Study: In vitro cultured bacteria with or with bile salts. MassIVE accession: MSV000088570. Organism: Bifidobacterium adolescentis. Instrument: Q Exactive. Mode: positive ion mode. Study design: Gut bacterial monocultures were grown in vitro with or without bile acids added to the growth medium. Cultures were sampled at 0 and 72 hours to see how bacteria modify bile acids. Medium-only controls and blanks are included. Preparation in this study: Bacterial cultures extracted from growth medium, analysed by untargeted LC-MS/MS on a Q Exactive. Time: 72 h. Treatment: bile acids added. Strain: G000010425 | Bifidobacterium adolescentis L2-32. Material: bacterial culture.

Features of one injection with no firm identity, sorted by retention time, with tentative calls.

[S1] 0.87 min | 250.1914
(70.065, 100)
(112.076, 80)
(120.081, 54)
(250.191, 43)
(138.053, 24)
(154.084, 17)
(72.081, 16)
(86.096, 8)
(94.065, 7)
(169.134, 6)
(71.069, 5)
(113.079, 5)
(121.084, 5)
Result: Ion C14H24N3O+, likely [M+H]+ of C14H23N3O; structure open. Confidence 0.75.
Assigned peaks: 70.065 C4H8N+; 72.081 C4H10N+; 86.096 C5H12N+; 94.065 C6H8N+; 112.076 C6H10NO+; 120.081 C8H10N+; 169.134 C9H17N2O+ (C5H7N lost); 250.191 precursor

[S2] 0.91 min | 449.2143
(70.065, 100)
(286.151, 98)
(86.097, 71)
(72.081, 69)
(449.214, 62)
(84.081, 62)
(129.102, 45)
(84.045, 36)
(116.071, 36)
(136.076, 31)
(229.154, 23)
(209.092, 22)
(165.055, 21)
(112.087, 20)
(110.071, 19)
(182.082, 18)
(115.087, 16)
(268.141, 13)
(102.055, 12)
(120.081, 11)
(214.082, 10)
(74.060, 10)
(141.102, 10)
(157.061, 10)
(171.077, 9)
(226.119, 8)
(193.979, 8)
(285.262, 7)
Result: Fragments with one fitting formula: 171.077 C7H11N2O3+, 157.061 C6H9N2O3+, 141.102 C7H13N2O+, 136.076 C8H10NO+, 120.081 C8H10N+, 116.071 C5H10NO2+, 115.087 C5H11N2O+, 102.055 C4H8NO2+, 86.097 C5H12N+, 84.081 C5H10N+, 84.045 C4H6NO+, 74.060 C3H8NO+, 72.081 C4H10N+, 70.065 C4H8N+. Commonly read as 136.076 (tyrosine immonium), 86.097 (leucine or isoleucine immonium), 84.081 (lysine or pipecolate immonium), though other structures fit. Tentative formulas, best first: C20H29N6O6+ (100% of fragment height).

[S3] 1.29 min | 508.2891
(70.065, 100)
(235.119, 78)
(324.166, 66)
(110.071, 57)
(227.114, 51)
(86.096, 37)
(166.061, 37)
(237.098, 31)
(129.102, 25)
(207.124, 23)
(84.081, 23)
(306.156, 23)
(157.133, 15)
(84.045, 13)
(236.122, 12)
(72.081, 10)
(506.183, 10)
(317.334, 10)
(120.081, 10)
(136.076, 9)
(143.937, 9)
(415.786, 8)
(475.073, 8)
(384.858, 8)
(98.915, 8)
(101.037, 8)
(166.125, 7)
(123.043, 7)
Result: Ion C23H38N7O6+, likely [M+H]+ of C23H37N7O6; structure open. Confidence 0.90.
Assigned peaks: 70.065 C4H8N+; 72.081 C4H10N+; 84.045 C4H6NO+; 84.081 C5H10N+; 86.096 C5H12N+; 110.071 C5H8N3+; 120.081 C8H10N+; 123.043 C7H7O2+; 129.102 C6H13N2O+; 136.076 C8H10NO+; 157.133 C8H17N2O+; 166.061 C7H8N3O2+; 207.124 C10H15N4O+; 227.114 C9H15N4O3+; 237.098 C10H13N4O3+; 306.156 C14H20N5O3+; 324.166 C14H22N5O4+
Chance of each structure for C23H37N7O6 [M+H]+: CC(C)CC(NC(=O)C(C)N)C(=O)N1CCCC1C(=O)NC(Cc1c[nH]cn1)C(=O)NC(C)C(=O)O, p=0.28; CCC(C)C(NC(=O)C(C)N)C(=O)N1CCCC1C(=O)NC(Cc1cnc[nH]1)C(=O)NC(C)C(=O)O (in silico), p=0.08; something else, p=0.64

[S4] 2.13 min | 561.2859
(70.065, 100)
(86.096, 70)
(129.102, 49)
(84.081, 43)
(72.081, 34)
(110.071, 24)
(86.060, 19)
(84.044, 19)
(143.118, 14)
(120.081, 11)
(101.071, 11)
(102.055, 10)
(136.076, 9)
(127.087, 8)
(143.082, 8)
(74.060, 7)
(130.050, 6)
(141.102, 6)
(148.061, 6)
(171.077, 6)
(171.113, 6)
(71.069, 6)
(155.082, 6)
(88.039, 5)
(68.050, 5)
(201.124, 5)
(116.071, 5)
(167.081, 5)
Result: Ion formula probably C23H41N6O10+. This ion alone may not settle the call. Confidence 0.66.
Assigned peaks: 68.050 C4H6N+; 70.065 C4H8N+; 72.081 C4H10N+; 74.060 C3H8NO+; 84.044 C4H6NO+; 84.081 C5H10N+; 86.060 C4H8NO+; 86.096 C5H12N+; 88.039 C3H6NO2+; 101.071 C4H9N2O+; 102.055 C4H8NO2+; 110.071 C5H8N3+; 116.071 C5H10NO2+; 120.081 C8H10N+; 127.087 C6H11N2O+; 129.102 C6H13N2O+; 130.050 C5H8NO3+; 136.076 C8H10NO+; 141.102 C7H13N2O+; 143.082 C6H11N2O2+; 143.118 C7H15N2O+; 148.061 C5H10NO4+; 155.082 C7H11N2O2+; 167.081 C8H11N2O2+; 171.077 C7H11N2O3+; 171.113 C8H15N2O2+; 201.124 C9H17N2O3+

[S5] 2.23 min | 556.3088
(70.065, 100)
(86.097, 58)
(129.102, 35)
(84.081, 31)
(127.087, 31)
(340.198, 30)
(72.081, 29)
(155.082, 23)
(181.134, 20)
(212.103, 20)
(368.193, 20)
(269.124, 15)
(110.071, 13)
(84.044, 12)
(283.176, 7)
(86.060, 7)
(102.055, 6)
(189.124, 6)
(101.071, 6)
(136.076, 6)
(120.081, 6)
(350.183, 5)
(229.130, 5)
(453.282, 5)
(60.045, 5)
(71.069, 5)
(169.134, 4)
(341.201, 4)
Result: Fragments with one fitting formula: 136.076 C8H10NO+, 129.102 C6H13N2O+, 127.087 C6H11N2O+, 120.081 C8H10N+, 102.055 C4H8NO2+, 101.071 C4H9N2O+, 86.097 C5H12N+, 86.060 C4H8NO+, 84.081 C5H10N+, 84.044 C4H6NO+, 72.081 C4H10N+, 70.065 C4H8N+. Commonly read as 86.097 (leucine or isoleucine immonium), 84.081 (lysine or pipecolate immonium), 70.065 (proline immonium), though other structures fit.

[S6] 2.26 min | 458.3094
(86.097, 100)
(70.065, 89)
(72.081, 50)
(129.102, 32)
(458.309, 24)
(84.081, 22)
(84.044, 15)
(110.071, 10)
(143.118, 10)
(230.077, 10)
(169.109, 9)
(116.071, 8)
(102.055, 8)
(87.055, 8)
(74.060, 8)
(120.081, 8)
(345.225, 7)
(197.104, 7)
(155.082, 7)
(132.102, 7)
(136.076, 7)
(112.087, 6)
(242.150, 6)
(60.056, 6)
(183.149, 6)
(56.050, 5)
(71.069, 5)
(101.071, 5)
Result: Ion formula probably C20H40N7O5+. Confidence 0.72.
Assigned peaks: 56.050 C3H6N+; 70.065 C4H8N+; 72.081 C4H10N+; 74.060 C3H8NO+; 84.044 C4H6NO+; 84.081 C5H10N+; 86.097 C5H12N+; 87.055 C3H7N2O+; 101.071 C4H9N2O+; 102.055 C4H8NO2+; 110.071 C5H8N3+; 112.087 C5H10N3+; 116.071 C5H10NO2+; 120.081 C8H10N+; 129.102 C6H13N2O+; 132.102 C6H14NO2+; 136.076 C8H10NO+; 143.118 C7H15N2O+; 155.082 C7H11N2O2+; 169.109 C7H13N4O+; 183.149 C10H19N2O+; 197.104 C8H13N4O2+; 230.077 C8H12N3O5+; 242.150 C11H20N3O3+; 345.225 C14H29N6O4+; 458.309 precursor

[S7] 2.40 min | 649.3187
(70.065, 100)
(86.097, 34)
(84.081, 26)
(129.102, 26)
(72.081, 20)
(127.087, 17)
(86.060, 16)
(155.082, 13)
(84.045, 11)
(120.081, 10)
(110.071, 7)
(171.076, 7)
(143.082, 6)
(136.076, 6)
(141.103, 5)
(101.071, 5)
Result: Ion C28H46N6NaO10+, likely [2M+Na]+ of C14H23N3O5; structure open. This ion alone may not settle the call. Confidence 0.76.
Assigned peaks: 70.065 C4H8N+; 72.081 C4H10N+; 84.045 C4H6NO+; 84.081 C5H10N+; 86.060 C4H8NO+; 86.097 C5H12N+; 101.071 C4H9N2O+; 110.071 C5H8N3+; 120.081 C8H10N+; 127.087 C6H11N2O+; 129.102 C6H13N2O+; 136.076 C8H10NO+; 141.103 C7H13N2O+; 143.082 C6H11N2O2+; 155.082 C7H11N2O2+; 171.076 C7H11N2O3+

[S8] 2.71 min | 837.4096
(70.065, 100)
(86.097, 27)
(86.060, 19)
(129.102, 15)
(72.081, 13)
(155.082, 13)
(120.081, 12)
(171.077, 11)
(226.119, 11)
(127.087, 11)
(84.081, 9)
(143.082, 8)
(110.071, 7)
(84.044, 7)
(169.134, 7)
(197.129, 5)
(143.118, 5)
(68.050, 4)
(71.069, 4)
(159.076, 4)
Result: Fragments with one fitting formula: 171.077 C7H11N2O3+, 143.082 C6H11N2O2+, 127.087 C6H11N2O+, 120.081 C8H10N+, 86.097 C5H12N+, 86.060 C4H8NO+, 84.081 C5H10N+, 84.044 C4H6NO+, 72.081 C4H10N+, 70.065 C4H8N+. Commonly read as 86.097 (leucine or isoleucine immonium), 70.065 (proline immonium), though other structures fit.

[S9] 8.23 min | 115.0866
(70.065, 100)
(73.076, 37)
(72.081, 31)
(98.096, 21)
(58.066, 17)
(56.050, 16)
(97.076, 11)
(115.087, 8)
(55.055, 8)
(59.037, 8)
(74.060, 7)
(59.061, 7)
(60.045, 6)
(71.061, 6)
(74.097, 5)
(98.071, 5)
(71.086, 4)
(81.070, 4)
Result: Ion C5H11N2O+, likely [M+H]+ of C5H10N2O; structure open. Confidence 0.89.
Assigned peaks: 55.055 C4H7+ (CH4N2O lost); 56.050 C3H6N+ (C2H5NO lost); 58.066 C3H8N+ (C2H3NO lost); 59.061 C2H7N2+ (C3H4O lost); 60.045 C2H6NO+ (C3H5N lost); 70.065 C4H8N+ (CH3NO lost); 71.061 C3H7N2+ (C2H4O lost); 72.081 C4H10N+ (HNCO lost); 73.076 C3H9N2+ (C2H2O lost); 74.060 C3H8NO+ (C2H3N lost); 97.076 C5H9N2+ (H2O lost); 115.087 precursor
